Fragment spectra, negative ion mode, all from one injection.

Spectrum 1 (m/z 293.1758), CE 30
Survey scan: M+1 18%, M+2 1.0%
strong (>30%): 220.147 221.155 236.105
weak (<5%): 192.115 218.095 293.179
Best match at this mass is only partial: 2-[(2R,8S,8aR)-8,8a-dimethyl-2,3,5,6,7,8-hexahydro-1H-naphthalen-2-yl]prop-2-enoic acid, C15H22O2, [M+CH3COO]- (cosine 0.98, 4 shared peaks). Ranked ion formulas (unconfirmed): C17H25O4- (score 0.90, explains 93%). RT = 487 s

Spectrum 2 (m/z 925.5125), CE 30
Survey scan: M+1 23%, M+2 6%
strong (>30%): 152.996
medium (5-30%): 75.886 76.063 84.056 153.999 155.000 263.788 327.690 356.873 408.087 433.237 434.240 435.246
DLCL 36:4, CCCCCC=CC=CCCCCCCCCC(=O)OCC(O)COP(=O)(O)OCC(O)COP(=O)(O)OCC(O)COC(=O)CCCCCCCCC=CC=CCCCCC or a close isomer (C45H82O15P2, [M-H]-). Class: Glycerophospholipids. What was isolated is the M+2 isotope of that ion. RT = 487 s

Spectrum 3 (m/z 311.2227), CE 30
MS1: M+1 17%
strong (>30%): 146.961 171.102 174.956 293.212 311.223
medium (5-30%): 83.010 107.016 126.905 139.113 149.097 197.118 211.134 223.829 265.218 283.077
Best ion formula, uncertain: C18H31O4-. RT = 487 s

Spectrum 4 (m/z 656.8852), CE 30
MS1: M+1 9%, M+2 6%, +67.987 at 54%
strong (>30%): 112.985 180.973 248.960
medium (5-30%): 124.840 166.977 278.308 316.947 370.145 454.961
Reads as inorganic or metal-containing ion. RT = 488 s

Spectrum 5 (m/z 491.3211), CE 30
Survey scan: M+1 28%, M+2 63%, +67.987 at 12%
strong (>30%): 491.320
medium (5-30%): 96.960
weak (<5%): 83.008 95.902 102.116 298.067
[M-H]- of C29H48O4S; a weak lead is CCC(C=CC(C)C1CCC2C3CC=C4CC(OS(=O)(=O)O)CCC4(C)C3CCC12C)C(C)C or something close to it. Class: Steroids and steroid derivatives. RT = 488 s.
Ranked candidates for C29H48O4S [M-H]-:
- 0.40 CCC(C=CC(C)C1CCC2C3CC=C4CC(OS(=O)(=O)O)CCC4(C)C3CCC12C)C(C)C
- 0.09 Hymenosulfate, CC(=CC(C)C1CCC2C3CC=C4CC(OS(=O)(=O)O)CCC4(C)C3CCC12C)C(C)C(C)C
- 0.09 C=C(C)C(C)C(C)CC(C)C1CCC2C3CC=C4CC(OS(=O)(=O)O)CCC4(C)C3CCC12C
- 0.03 C=C(C)C(C)C=CC(C)C1CCC2(C)C3CCC4CC(OS(=O)(=O)O)CCC4(C)C3CCC12C
- 0.39 something else
Peaks:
- 96.960 HO4S-
- 491.320 precursor

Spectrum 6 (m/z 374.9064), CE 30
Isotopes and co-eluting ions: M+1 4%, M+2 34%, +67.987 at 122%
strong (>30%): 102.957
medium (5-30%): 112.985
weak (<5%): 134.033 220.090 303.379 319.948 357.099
Reads as inorganic or metal-containing ion. RT = 488 s

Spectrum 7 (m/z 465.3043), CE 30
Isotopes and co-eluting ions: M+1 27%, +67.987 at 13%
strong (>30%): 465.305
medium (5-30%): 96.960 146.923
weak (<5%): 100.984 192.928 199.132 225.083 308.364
The ion is C27H45O4S-. This scan alone may not settle the call. RT = 488 s

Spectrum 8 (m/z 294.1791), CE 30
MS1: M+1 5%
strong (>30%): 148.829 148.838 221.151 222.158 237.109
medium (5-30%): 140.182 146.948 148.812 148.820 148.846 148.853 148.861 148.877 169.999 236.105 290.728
The ion is C17H25O4-. What was isolated is the M+1 isotope of that ion. RT = 488 s

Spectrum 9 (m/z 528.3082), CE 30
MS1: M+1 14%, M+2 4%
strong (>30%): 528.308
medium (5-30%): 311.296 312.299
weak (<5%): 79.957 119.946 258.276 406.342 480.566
Best ion formula, uncertain: C28H47O7S-. What was isolated is the M+1 isotope of that ion. RT = 489 s

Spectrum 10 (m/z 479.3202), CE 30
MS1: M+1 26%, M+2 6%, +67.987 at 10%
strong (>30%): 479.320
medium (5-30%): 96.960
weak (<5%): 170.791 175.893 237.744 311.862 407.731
[M-H]- of C28H48O4S; a weak lead is CC(C)C(C)CCC(C)C1CCC2C3CC=C4CC(OS(=O)(=O)O)CCC4(C)C3CCC12C or something close to it. Class: Steroids and steroid derivatives. RT = 489 s.
Ranked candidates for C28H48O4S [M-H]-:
- 0.20 CC(C)C(C)CCC(C)C1CCC2C3CC=C4CC(OS(=O)(=O)O)CCC4(C)C3CCC12C
- 0.07 CC(C)CCCC(C)C1CCC2C1(C)CCC1C3(C)CCC(OS(=O)(=O)O)CC3=CCC12C
- 0.05 C=C(CCC(C)C1CCC2C3CCC4CC(OS(=O)(=O)O)CCC4(C)C3CCC12C)C(C)C
- 0.05 CC1CCC2(C)C(=CCC3C2CCC2(C)C(C(C)CCC(OS(=O)(=O)O)C(C)C)CCC32)C1
- 0.63 something else
Peaks:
- 96.960 HO4S-
- 479.320 precursor

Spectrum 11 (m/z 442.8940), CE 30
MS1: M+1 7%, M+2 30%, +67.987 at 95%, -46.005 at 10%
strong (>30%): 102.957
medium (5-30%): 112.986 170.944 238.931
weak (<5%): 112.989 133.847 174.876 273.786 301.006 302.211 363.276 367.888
Reads as inorganic or metal-containing ion. RT = 489 s

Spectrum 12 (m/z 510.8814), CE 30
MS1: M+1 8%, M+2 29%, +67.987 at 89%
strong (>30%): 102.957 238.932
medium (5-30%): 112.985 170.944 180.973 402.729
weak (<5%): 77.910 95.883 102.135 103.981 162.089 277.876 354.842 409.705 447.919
Reads as inorganic or metal-containing ion. RT = 489 s

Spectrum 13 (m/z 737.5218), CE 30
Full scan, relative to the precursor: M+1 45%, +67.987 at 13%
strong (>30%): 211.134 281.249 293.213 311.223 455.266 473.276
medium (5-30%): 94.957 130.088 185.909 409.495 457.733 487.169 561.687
Ranked ion formulas (unconfirmed): C42H73O10- (score 0.81, explains 60%). If right, neutral C42H74O10, [M-H]-. If C42H73O10-: assigned ions: 473.276 C24H41O9-, 455.266 C24H39O8-, 311.223 C18H31O4-, 293.213 C18H29O3-, 281.249 C18H33O2-, 211.134 C12H19O3-. RT = 489 s

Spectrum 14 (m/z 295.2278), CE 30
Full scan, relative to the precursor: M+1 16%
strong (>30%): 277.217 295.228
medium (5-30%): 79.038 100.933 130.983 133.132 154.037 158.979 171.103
The ion is C18H31O3-. RT = 489 s

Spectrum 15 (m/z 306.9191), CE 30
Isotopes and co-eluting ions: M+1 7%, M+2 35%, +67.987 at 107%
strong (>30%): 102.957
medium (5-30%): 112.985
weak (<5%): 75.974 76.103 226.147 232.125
Reads as inorganic or metal-containing ion. RT = 490 s

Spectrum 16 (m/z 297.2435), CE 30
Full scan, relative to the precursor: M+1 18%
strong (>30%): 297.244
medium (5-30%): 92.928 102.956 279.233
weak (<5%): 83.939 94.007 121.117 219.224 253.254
Best ion formula, uncertain: C18H33O3-. RT = 490 s

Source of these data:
Organism or sample type: Helicoverpa armigera
Mass spectrometer: Thermo Fusion Tribrid Orbitrap
Sample: time: late response (48 h); treatment: artificial diet (control); medium: artificial diet; method: negative mode; material: whole larvae; sample source: Late
Study: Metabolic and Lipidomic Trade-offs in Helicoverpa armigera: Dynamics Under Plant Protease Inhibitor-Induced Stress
